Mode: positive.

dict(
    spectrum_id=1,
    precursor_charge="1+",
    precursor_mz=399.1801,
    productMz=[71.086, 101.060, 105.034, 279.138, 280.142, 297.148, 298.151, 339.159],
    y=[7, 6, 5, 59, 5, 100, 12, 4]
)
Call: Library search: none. No formula scored well. By mass alone: 101.060 C5H9O2+, 71.086 C5H11+. RT = 301 s

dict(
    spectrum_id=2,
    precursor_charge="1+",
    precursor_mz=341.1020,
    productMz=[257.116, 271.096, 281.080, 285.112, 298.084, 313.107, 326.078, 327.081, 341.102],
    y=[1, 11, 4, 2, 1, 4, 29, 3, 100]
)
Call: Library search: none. No formula scored well. RT = 239 s

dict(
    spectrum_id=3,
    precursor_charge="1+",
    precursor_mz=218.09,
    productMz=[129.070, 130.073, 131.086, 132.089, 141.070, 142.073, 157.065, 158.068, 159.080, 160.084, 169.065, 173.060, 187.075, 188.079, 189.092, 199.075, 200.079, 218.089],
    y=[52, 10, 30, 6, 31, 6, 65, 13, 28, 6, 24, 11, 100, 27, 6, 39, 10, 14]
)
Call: Tentative composition C13H13O3+. What was isolated is the M+1 isotope of that ion. Estimated probability 0.53. RT = 318 s

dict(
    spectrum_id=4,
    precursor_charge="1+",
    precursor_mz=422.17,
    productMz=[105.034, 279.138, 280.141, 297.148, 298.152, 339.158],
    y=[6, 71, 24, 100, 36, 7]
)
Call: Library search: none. No formula scored well. RT = 302 s

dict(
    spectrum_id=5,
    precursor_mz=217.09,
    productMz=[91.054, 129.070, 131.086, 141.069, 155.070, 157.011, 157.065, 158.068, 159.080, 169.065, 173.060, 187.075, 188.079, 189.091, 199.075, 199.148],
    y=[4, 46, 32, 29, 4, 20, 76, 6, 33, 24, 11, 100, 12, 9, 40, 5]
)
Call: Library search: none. No formula scored well. RT = 199 s

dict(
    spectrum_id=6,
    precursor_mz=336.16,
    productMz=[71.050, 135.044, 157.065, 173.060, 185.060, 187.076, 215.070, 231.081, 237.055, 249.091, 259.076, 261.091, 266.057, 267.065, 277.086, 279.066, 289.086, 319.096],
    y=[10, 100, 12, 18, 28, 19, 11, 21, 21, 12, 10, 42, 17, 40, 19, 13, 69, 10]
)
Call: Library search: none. No formula scored well. By mass alone: 71.050 C4H7O+. RT = 287 s

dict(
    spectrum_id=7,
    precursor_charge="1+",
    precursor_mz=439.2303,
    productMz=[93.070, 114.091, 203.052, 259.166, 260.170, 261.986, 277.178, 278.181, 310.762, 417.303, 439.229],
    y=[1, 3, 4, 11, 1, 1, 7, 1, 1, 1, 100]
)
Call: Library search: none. No formula scored well. By mass alone: 114.091 C6H12NO+, 93.070 C7H9+. RT = 189 s

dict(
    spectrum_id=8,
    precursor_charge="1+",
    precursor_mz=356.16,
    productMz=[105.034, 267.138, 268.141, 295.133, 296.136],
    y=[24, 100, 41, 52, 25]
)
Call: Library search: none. No formula scored well. RT = 286 s

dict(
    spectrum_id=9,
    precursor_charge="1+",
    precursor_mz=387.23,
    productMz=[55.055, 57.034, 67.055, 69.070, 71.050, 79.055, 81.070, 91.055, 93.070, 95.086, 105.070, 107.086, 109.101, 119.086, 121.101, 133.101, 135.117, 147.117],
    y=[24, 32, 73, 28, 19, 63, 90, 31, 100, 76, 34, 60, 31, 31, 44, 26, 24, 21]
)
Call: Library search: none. No formula scored well. By mass alone: 147.117 C11H15+, 119.086 C9H11+, 109.101 C8H13+, 107.086 C8H11+, 105.070 C8H9+, 95.086 C7H11+, 93.070 C7H9+, 91.055 C7H7+, 81.070 C6H9+, 79.055 C6H7+, 71.050 C4H7O+, 69.070 C5H9+, 67.055 C5H7+. RT = 313 s

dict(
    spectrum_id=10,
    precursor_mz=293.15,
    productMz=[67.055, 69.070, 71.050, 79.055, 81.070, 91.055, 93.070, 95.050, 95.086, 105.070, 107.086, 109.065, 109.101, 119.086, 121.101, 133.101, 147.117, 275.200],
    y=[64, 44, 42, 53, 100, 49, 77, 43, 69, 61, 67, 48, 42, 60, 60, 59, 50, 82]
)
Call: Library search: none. No formula scored well. By mass alone: 147.117 C11H15+, 119.086 C9H11+, 109.101 C8H13+, 109.065 C7H9O+, 107.086 C8H11+, 105.070 C8H9+, 95.086 C7H11+, 95.050 C6H7O+, 93.070 C7H9+, 91.055 C7H7+, 81.070 C6H9+, 79.055 C6H7+, 71.050 C4H7O+, 69.070 C5H9+, 67.055 C5H7+. RT = 204 s

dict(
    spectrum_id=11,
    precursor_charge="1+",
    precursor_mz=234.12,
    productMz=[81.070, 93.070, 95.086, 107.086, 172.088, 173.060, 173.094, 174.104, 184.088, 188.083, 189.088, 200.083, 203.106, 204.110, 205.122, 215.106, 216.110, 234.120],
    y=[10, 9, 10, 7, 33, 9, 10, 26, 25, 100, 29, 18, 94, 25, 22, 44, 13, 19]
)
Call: Tentative composition C14H17O3+. What was isolated is the M+1 isotope of that ion. Estimated probability 0.57. RT = 297 s

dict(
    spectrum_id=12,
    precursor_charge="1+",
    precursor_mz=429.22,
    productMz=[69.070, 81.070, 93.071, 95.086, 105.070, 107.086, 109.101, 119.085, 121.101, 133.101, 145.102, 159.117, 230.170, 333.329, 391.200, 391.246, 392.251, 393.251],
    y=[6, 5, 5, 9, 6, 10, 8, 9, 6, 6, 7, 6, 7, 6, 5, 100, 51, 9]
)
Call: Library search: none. No formula scored well. By mass alone: 159.117 C12H15+, 145.102 C11H13+, 119.085 C9H11+, 109.101 C8H13+, 107.086 C8H11+, 105.070 C8H9+, 95.086 C7H11+, 69.070 C5H9+. RT = 313 s

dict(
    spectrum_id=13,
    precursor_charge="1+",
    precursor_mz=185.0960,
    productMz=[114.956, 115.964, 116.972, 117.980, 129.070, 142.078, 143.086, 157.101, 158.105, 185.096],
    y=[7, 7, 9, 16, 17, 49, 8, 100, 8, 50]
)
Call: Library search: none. No formula scored well. By mass alone: 157.101 C12H13+, 143.086 C11H11+, 129.070 C10H9+. RT = 263 s

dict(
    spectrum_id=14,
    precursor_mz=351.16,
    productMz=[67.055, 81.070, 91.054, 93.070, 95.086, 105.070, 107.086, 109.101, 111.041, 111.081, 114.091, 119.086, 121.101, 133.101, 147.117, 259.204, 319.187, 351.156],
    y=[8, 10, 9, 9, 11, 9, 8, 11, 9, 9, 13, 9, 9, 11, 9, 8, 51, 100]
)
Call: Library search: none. No formula scored well. By mass alone: 147.117 C11H15+, 119.086 C9H11+, 114.091 C6H12NO+, 111.081 C7H11O+, 109.101 C8H13+, 107.086 C8H11+, 105.070 C8H9+, 95.086 C7H11+, 93.070 C7H9+, 91.054 C7H7+, 81.070 C6H9+, 67.055 C5H7+. RT = 216 s

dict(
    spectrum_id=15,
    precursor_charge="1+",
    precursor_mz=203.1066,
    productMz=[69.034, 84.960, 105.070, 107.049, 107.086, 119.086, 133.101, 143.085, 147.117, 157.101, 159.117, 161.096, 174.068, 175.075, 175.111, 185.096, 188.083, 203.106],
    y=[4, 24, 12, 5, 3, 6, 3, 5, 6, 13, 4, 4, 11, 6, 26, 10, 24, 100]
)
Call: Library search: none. No formula scored well. By mass alone: 159.117 C12H15+, 157.101 C12H13+, 147.117 C11H15+, 143.085 C11H11+, 119.086 C9H11+, 107.086 C8H11+, 107.049 C7H7O+, 105.070 C8H9+, 69.034 C4H5O+. RT = 183 s

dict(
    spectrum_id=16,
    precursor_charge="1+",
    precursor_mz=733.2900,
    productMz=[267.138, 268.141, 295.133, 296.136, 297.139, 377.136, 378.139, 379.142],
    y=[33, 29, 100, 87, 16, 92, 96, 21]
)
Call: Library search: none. No formula scored well. RT = 287 s

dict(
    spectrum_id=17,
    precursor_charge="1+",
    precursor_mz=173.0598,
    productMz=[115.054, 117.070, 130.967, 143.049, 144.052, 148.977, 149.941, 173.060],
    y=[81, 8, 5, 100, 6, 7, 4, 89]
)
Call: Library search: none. No formula scored well. By mass alone: 117.070 C9H9+, 115.054 C9H7+. RT = 287 s

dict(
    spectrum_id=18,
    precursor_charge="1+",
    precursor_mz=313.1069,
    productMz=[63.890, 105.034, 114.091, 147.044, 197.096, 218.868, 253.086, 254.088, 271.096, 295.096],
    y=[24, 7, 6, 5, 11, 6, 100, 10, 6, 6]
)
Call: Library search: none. No formula scored well. By mass alone: 114.091 C6H12NO+. RT = 180 s

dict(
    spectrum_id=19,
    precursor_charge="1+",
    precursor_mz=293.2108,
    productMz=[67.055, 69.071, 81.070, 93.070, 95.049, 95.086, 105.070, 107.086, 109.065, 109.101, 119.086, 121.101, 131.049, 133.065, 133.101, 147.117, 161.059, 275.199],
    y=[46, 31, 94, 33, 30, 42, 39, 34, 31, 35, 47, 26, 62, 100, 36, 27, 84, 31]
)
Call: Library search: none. No formula scored well. By mass alone: 147.117 C11H15+, 119.086 C9H11+, 109.101 C8H13+, 109.065 C7H9O+, 107.086 C8H11+, 105.070 C8H9+, 95.086 C7H11+, 95.049 C6H7O+, 93.070 C7H9+, 81.070 C6H9+, 69.071 C5H9+. RT = 192 s

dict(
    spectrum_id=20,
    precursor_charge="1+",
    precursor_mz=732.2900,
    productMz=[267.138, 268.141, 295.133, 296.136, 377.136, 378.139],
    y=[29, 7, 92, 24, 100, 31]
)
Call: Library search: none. No formula scored well. RT = 286 s

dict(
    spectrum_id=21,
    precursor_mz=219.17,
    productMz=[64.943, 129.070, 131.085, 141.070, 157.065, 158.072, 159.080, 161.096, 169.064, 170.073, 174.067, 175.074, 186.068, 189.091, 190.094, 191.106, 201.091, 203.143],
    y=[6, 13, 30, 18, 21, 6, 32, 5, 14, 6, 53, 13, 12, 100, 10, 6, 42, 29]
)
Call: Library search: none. No formula scored well. RT = 267 s

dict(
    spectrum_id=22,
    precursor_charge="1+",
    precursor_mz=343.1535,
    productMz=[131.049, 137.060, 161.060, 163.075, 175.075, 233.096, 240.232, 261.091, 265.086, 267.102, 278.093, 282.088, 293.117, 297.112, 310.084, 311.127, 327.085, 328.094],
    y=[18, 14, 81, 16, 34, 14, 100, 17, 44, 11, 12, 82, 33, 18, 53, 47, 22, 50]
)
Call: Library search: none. No formula scored well. RT = 264 s

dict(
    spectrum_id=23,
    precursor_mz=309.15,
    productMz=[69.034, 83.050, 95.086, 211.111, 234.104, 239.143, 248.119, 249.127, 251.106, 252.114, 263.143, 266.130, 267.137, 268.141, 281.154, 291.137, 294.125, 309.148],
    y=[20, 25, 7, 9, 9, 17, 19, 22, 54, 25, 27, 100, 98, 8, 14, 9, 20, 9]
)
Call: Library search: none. No formula scored well. By mass alone: 95.086 C7H11+, 83.050 C5H7O+, 69.034 C4H5O+. RT = 308 s

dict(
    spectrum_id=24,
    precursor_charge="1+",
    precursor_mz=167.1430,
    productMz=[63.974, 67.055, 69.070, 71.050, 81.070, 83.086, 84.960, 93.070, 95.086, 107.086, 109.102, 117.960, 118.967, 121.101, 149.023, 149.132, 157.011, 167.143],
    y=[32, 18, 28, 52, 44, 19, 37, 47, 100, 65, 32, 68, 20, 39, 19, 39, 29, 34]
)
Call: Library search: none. No formula scored well. By mass alone: 149.132 C11H17+, 109.102 C8H13+, 107.086 C8H11+, 95.086 C7H11+, 93.070 C7H9+, 83.086 C6H11+, 81.070 C6H9+, 71.050 C4H7O+, 69.070 C5H9+. RT = 205 s

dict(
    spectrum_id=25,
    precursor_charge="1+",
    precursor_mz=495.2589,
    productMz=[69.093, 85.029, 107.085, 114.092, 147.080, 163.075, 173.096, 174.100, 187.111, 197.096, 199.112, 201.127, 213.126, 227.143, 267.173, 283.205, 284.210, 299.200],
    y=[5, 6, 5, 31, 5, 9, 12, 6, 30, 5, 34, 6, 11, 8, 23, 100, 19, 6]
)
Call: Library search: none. No formula scored well. By mass alone: 114.092 C6H12NO+, 107.085 C8H11+, 85.029 C4H5O2+. RT = 185 s

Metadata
Species: Euphorbiaceae
MS platform: Q-Exactive Plus
Preparation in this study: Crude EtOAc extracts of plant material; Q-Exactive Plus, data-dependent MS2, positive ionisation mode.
Sample metadata: material: plant crude extract; extract: ethyl acetate; method: Q-Exactive Plus, ddMS2, positive mode; setting: New Caledonia
Project: New Caledonian Euphorbiaceae part1
Tags: euphorbiaceae, new-caledonia
Repository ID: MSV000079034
